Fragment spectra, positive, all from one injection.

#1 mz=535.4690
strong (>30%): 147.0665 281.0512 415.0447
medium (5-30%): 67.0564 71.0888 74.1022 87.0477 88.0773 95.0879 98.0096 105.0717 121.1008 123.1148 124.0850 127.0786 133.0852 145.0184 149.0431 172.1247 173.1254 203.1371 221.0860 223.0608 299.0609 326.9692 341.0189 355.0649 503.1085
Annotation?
Fragments with one fitting formula: 105.0717 C8H9+, 95.0879 C7H11+, 88.0773 C4H10NO+. The spectrum may be mixed. Retention time: 605 s.

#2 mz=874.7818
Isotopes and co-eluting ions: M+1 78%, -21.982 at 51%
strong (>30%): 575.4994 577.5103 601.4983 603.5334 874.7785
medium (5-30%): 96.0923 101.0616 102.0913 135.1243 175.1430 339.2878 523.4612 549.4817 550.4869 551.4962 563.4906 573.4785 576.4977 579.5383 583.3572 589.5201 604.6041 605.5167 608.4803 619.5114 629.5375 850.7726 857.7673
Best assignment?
Losses from the precursor: NH3 to 857.7673. Fragments with one fitting formula: 101.0616 C5H9O2+. Retention time: 604 s.

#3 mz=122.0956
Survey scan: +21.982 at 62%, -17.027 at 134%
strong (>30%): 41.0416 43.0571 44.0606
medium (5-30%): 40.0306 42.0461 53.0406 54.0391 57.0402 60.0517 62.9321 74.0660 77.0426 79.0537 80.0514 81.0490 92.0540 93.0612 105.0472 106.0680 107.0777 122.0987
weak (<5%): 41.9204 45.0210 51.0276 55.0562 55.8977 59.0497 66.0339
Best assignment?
Tentative composition C8H12N+. Some main peaks are unassigned, so the spectrum may be mixed. Retention time: 604 s.

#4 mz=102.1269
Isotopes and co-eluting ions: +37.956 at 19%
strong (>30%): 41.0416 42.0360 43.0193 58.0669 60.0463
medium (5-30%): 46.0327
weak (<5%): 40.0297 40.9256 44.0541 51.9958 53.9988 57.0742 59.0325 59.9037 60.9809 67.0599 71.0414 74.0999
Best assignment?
Tentative composition C6H16N+. This spectrum alone may not be enough to confirm it. Some main peaks are unassigned, so the spectrum may be mixed. Retention time: 604 s.

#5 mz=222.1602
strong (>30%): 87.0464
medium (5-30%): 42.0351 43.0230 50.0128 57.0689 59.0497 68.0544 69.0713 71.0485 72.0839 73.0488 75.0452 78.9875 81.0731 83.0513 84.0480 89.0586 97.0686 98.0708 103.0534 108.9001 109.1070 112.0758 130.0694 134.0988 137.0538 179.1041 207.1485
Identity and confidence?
Fragments with one fitting formula: 83.0513 C5H7O+, 69.0713 C5H9+, 59.0497 C3H7O+, 57.0689 C4H9+, 42.0351 C2H4N+. Retention time: 604 s.

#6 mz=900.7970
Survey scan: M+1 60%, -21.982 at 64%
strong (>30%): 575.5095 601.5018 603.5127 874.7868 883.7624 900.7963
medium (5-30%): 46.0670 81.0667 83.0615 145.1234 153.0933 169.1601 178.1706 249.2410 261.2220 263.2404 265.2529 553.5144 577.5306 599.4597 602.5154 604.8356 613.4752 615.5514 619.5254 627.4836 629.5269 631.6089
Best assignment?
Fragments with one fitting formula: 83.0615 C4H7N2+, 46.0670 C2H8N+. Retention time: 604 s.

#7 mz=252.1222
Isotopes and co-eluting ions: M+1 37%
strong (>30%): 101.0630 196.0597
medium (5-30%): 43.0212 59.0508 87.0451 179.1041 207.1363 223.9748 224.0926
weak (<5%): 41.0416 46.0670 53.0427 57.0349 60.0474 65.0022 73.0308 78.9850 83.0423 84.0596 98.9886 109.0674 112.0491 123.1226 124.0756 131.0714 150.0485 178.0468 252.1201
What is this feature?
Losses from the precursor: C2H4 to 224.0926. Fragments with one fitting formula: 87.0451 C4H7O2+, 59.0508 C3H7O+. Retention time: 604 s.

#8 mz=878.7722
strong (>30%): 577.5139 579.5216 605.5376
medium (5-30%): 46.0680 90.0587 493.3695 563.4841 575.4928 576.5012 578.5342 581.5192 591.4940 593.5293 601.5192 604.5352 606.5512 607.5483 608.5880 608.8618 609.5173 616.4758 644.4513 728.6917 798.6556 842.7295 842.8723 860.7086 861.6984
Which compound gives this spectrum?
Tentative composition C54H104NO7+. This ion alone may not settle the call. Estimated probability 0.57. Retention time: 602 s.
Peaks: 728.6917 C48H90NO3+; 609.5173 C37H69O6+; 606.5512 C38H72NO4+; 605.5376 C35H73O7+; 604.5352 C38H70NO4+; 581.5192 C36H69O5+; 577.5139 C33H69O7+; 576.5012 C36H66NO4+; 575.4928 C33H67O7+

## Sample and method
Sample origin: Haliotis discus hannai
Acquired on: ABI Sciex 5600 TripleTOF
Run details: material: hepatopancreas; treatment: 31 °C acute heat for 3 hours; acclimation: 30 °C for 62 days; method: positive ion mode, HILIC; heat exposure: group H exposure to 31°C for 3hours; chromatography: HILIC; Acquity UPLC BEH Amide (100 x 2.1mm, 1.7µm)
Dataset: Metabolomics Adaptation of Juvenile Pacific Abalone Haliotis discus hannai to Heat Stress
